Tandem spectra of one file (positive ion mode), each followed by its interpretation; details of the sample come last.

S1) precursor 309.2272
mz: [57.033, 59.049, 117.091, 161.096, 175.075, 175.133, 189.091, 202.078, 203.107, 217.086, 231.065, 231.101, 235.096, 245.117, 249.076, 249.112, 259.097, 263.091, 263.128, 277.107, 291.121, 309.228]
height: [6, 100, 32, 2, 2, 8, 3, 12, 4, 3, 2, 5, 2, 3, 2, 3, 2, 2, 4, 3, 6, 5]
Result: Tentatively PPG (5), CC(O)COC(C)COC(C)COC(C)COC(C)CO or a related isomer (C15H32O6, [M+H]+). The call may need more than this one scan. (p = 0.51). Retention time: 5.0 min.
Structure candidates for C15H32O6 [M+H]+, most likely first: PPG (5), CC(O)COC(C)COC(C)COC(C)COC(C)CO 31%; something else 69%
Fragment ions: 57.033 = C3H5O+; 59.049 = C3H7O+; 117.091 = C6H13O2+ (C9H20O4 lost); 175.133 = C9H19O3+ (C6H14O3 lost); 309.228 = C15H33O6+ (precursor)

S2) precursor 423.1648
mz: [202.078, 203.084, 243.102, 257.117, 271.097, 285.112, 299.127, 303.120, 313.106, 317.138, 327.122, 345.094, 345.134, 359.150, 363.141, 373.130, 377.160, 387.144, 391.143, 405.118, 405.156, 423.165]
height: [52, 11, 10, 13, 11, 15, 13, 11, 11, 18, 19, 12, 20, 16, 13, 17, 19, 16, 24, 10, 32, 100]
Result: Ion C21H27O9+, likely [M+H]+ of C21H26O9; structure open. (p = 0.87). Retention time: 5.1 min.
Fragment ions: 243.102 = C15H15O3+ (C6H12O6 lost); 257.117 = C16H17O3+ (C5H10O6 lost); 271.097 = C16H15O4+ (C5H12O5 lost); 285.112 = C17H17O4+ (C4H10O5 lost); 299.127 = C18H19O4+ (C3H8O5 lost); 317.138 = C18H21O5+ (C3H6O4 lost); 327.122 = C19H19O5+ (C2H8O4 lost); 345.134 = C19H21O6+ (C2H6O3 lost); 359.150 = C20H23O6+ (CH2O2 + H2O lost); 377.160 = C20H25O7+ (CH2O2 lost); 387.144 = C21H23O7+ (2 H2O lost); 423.165 = C21H27O9+ (precursor)

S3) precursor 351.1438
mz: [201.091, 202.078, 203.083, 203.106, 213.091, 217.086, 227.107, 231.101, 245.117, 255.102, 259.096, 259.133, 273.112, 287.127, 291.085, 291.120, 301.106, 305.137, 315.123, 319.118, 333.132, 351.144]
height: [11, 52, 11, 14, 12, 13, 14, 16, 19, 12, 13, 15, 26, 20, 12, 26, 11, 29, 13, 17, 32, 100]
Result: Ion C18H23O7+, likely [M+H]+ of C18H22O7; structure open. (p = 0.86). Retention time: 5.0 min.
Fragment ions: 201.091 = C13H13O2+ (C5H10O5 lost); 203.106 = C13H15O2+ (C5H8O5 lost); 213.091 = C14H13O2+ (C4H10O5 lost); 217.086 = C13H13O3+ (C5H10O4 lost); 227.107 = C15H15O2+ (C3H8O5 lost); 231.101 = C14H15O3+ (C4H8O4 lost); 245.117 = C15H17O3+ (C3H6O4 lost); 255.102 = C16H15O3+ (C2H8O4 lost); 259.096 = C15H15O4+ (C3H8O3 lost); 259.133 = C16H19O3+ (C2H4O4 lost); 273.112 = C16H17O4+ (C2H6O3 lost); 287.127 = C17H19O4+ (CH2O2 + H2O lost); 315.123 = C18H19O5+ (2 H2O lost); 319.118 = C17H19O6+ (CH4O lost); 351.144 = C18H23O7+ (precursor)

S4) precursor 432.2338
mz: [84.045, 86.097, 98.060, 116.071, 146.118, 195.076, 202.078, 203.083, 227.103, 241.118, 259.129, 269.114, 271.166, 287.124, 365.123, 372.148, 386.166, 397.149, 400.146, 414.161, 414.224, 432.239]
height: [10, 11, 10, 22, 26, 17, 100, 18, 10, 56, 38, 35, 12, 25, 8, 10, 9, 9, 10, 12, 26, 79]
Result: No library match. No formula scored well. Precursor loses H2O to 414.224. Fragments with one fitting formula: 146.118 C7H16NO2+, 116.071 C5H10NO2+, 98.060 C5H8NO+, 86.097 C5H12N+, 84.045 C4H6NO+. Retention time: 5.0 min.

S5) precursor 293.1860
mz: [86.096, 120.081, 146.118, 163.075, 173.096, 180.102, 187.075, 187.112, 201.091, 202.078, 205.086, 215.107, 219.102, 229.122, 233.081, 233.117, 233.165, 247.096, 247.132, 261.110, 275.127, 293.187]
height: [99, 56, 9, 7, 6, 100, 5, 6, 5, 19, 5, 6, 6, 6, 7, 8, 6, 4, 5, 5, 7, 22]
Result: Tentatively COC(=O)C(Cc1ccccc1)NC(=O)C(N)CC(C)C or a related isomer (C16H24N2O3, [M+H]+). (p = 0.51). Retention time: 5.0 min.
Structure candidates for C16H24N2O3 [M+H]+, most likely first: COC(=O)C(Cc1ccccc1)NC(=O)C(N)CC(C)C 23%; something else 77%
Fragment ions: 86.096 = C5H12N+; 120.081 = C8H10N+ (C8H15NO3 lost); 146.118 = C7H16NO2+ (C9H9NO lost); 163.075 = C10H11O2+ (C6H14N2O lost); 173.096 = C12H13O+ (C4H12N2O2 lost); 180.102 = C10H14NO2+ (C6H11NO lost); 187.112 = C13H15O+ (C3H10N2O2 lost); 201.091 = C13H13O2+ (C3H12N2O lost); 205.086 = C12H13O3+ (C4H12N2 lost); 215.107 = C14H15O2+ (C2H10N2O lost); 219.102 = C13H15O3+ (C3H10N2 lost); 229.122 = C15H17O2+ (CH8N2O lost); 233.117 = C14H17O3+ (C2H8N2 lost); 233.165 = C14H21N2O+ (C2H4O2 lost); 247.132 = C15H19O3+ (CH6N2 lost); 293.187 = C16H25N2O3+ (precursor)

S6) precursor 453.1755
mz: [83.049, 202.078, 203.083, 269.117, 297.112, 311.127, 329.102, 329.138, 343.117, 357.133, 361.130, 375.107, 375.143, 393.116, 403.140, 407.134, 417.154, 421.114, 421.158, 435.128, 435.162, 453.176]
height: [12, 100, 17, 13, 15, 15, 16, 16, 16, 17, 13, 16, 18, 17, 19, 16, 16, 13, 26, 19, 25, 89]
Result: Ion C22H29O10+, likely [M+H]+ of C22H28O10; structure open. (p = 0.84). Retention time: 5.0 min.
Fragment ions: 83.049 = C5H7O+; 269.117 = C17H17O3+ (C5H12O7 lost); 311.127 = C19H19O4+ (C3H10O6 lost); 329.138 = C19H21O5+ (C3H8O5 lost); 343.117 = C19H19O6+ (C3H10O4 lost); 357.133 = C20H21O6+ (C2H8O4 lost); 375.107 = C19H19O8+ (C3H10O2 lost); 375.143 = C20H23O7+ (C2H6O3 lost); 407.134 = C20H23O9+ (C2H6O lost); 417.154 = C22H25O8+ (2 H2O lost); 453.176 = C22H29O10+ (precursor)

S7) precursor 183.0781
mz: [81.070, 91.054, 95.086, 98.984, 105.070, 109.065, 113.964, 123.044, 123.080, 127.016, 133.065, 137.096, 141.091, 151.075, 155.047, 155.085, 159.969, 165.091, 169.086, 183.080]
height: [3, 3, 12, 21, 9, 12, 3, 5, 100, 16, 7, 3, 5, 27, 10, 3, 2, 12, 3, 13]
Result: Ion formula C6H16O4P+; adduct and structure open. Much of the strong signal is not assigned to this ion. Retention time: 5.1 min.

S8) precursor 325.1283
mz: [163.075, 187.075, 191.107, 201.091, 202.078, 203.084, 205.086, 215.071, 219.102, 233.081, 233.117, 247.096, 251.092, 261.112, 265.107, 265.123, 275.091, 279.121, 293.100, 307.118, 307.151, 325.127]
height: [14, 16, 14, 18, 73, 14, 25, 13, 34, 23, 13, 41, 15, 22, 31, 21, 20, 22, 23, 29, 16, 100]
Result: Ion C16H21O7+, likely [M+H]+ of C16H20O7; structure open. (p = 0.85). Retention time: 4.9 min.
Fragment ions: 163.075 = C10H11O2+ (C6H10O5 lost); 187.075 = C12H11O2+ (C4H10O5 lost); 191.107 = C12H15O2+ (C4H6O5 lost); 201.091 = C13H13O2+ (C3H8O5 lost); 205.086 = C12H13O3+ (C4H8O4 lost); 215.071 = C13H11O3+ (C3H10O4 lost); 219.102 = C13H15O3+ (C3H6O4 lost); 233.081 = C13H13O4+ (C3H8O3 lost); 233.117 = C14H17O3+ (C2H4O4 lost); 247.096 = C14H15O4+ (C2H6O3 lost); 251.092 = C13H15O5+ (C3H6O2 lost); 261.112 = C15H17O4+ (CH2O2 + H2O lost); 265.107 = C14H17O5+ (C2H4O2 lost); 275.091 = C15H15O5+ (CH6O2 lost); 307.118 = C16H19O6+ (H2O lost); 325.127 = C16H21O7+ (precursor)

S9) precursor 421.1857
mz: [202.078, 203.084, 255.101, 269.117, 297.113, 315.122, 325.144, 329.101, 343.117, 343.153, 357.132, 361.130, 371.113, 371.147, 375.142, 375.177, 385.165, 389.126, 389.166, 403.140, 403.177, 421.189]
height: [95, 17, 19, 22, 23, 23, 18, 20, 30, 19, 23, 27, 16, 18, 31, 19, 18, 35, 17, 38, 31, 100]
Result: Ion C22H29O8+, likely [M+H]+ of C22H28O8; structure open. (p = 0.87). Retention time: 5.1 min.
Fragment ions: 255.101 = C16H15O3+ (C6H14O5 lost); 269.117 = C17H17O3+ (C5H12O5 lost); 315.122 = C18H19O5+ (C4H10O3 lost); 325.144 = C20H21O4+ (C2H8O4 lost); 343.117 = C19H19O6+ (C3H10O2 lost); 357.132 = C20H21O6+ (C2H8O2 lost); 385.165 = C22H25O6+ (2 H2O lost); 421.189 = C22H29O8+ (precursor)

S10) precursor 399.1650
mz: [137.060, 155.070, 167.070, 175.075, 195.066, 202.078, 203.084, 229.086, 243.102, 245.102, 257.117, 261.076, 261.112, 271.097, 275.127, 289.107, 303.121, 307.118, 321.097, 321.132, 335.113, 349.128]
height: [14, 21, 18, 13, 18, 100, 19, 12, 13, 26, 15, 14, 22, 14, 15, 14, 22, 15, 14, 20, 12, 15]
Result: Tentative composition C19H27O9+. Another ion of the same compound would help confirm this. (p = 0.85). Retention time: 5.0 min.
Fragment ions: 137.060 = C8H9O2+; 155.070 = C8H11O3+; 167.070 = C9H11O3+; 175.075 = C11H11O2+; 195.066 = C10H11O4+; 245.102 = C11H17O6+ (C8H10O3 lost); 257.117 = C16H17O3+ (C3H10O6 lost); 261.112 = C15H17O4+ (C4H10O5 lost); 271.097 = C16H15O4+ (C3H12O5 lost); 275.127 = C16H19O4+ (C3H8O5 lost); 289.107 = C16H17O5+ (C3H10O4 lost); 307.118 = C16H19O6+ (C3H8O3 lost); 321.097 = C16H17O7+ (C3H10O2 lost); 335.113 = C17H19O7+ (C2H8O2 lost); 349.128 = C18H21O7+ (CH6O2 lost)

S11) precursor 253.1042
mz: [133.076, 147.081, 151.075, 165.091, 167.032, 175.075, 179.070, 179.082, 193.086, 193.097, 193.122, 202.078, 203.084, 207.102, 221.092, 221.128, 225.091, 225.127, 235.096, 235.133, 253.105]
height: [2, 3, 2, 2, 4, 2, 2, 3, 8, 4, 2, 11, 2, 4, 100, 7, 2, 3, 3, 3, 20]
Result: Tentative composition C11H18NaO5+. The call may need more than this one scan. Much of the strong signal is not assigned to this ion. Retention time: 5.0 min.

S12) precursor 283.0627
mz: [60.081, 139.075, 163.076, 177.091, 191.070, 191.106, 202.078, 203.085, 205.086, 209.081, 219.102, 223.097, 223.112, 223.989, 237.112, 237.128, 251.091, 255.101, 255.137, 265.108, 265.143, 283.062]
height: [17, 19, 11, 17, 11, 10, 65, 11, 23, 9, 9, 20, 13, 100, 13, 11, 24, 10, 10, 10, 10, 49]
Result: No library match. No formula scored well. Precursor loses C3H9N to 223.989. Fragments with one fitting formula: 139.075 C8H11O2+, 60.081 C3H10N+. Retention time: 5.0 min.

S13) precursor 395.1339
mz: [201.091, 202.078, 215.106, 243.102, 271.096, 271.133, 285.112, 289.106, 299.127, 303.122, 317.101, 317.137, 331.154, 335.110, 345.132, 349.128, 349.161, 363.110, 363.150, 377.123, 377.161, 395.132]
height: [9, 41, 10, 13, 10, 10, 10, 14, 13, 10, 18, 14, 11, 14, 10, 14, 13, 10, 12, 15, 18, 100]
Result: Ion C19H23O9+, likely [M+H]+ of C19H22O9; structure open. (p = 0.82). Retention time: 5.0 min.
Fragment ions: 201.091 = C13H13O2+ (C6H10O7 lost); 215.106 = C14H15O2+ (C5H8O7 lost); 243.102 = C15H15O3+ (C4H8O6 lost); 271.096 = C16H15O4+ (C3H8O5 lost); 271.133 = C17H19O3+ (C2H4O6 lost); 285.112 = C17H17O4+ (C2H6O5 lost); 289.106 = C16H17O5+ (C3H6O4 lost); 299.127 = C18H19O4+ (CH4O5 lost); 317.101 = C17H17O6+ (C2H6O3 lost); 349.128 = C18H21O7+ (CH2O2 lost); 377.123 = C19H21O8+ (H2O lost); 395.132 = C19H23O9+ (precursor)

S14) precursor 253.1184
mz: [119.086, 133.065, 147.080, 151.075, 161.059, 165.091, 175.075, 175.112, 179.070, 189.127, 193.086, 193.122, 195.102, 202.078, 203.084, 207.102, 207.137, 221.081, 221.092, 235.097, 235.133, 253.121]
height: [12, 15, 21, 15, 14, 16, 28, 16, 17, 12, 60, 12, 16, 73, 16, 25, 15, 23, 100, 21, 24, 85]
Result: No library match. No formula scored well. Precursor loses CH4O to 221.092. Fragments with one fitting formula: 151.075 C9H11O2+, 119.086 C9H11+. Retention time: 5.0 min.

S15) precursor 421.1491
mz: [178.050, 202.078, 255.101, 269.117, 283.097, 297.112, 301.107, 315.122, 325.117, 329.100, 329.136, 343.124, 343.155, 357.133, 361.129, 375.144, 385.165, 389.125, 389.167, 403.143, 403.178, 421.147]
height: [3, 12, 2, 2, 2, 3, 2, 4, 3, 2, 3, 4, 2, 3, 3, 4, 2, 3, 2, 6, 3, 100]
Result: Ion C21H25O9+, likely [M+H]+ of C21H24O9; structure open. (p = 0.83). Retention time: 5.0 min.
Fragment ions: 255.101 = C16H15O3+ (C5H10O6 lost); 269.117 = C17H17O3+ (C4H8O6 lost); 283.097 = C17H15O4+ (C4H10O5 lost); 297.112 = C18H17O4+ (C3H8O5 lost); 301.107 = C17H17O5+ (C4H8O4 lost); 315.122 = C18H19O5+ (C3H6O4 lost); 343.155 = C20H23O5+ (CH2O4 lost); 357.133 = C20H21O6+ (CH2O2 + H2O lost); 361.129 = C19H21O7+ (C2H4O2 lost); 375.144 = C20H23O7+ (CH2O2 lost); 421.147 = C21H25O9+ (precursor)

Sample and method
Listed for the study as a whole: Synechococcus, environmental samples
Mass spectrometer: Orbitrap Exploris 480
Material: DOM extract with medium algal extract (15 ug)
Method: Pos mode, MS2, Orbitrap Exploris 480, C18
Dataset: DOM Interlab Ring Trial LCMS - Lab 26
Repository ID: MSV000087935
